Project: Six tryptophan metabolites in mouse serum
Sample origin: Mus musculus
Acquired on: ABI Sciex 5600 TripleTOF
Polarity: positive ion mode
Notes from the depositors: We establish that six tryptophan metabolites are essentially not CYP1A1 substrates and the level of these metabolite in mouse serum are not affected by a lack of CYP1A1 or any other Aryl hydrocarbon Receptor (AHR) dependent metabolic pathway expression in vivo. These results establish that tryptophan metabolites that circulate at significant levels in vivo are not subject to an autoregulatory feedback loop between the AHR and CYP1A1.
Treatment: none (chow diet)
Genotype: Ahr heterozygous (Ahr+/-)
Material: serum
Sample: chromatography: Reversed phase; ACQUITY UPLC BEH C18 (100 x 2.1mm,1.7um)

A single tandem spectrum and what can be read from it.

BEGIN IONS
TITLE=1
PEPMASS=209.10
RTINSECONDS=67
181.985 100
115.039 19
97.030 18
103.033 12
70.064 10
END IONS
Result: Likely inorganic or metal-containing ion. A better scan would help confirm this. Confidence 0.78.
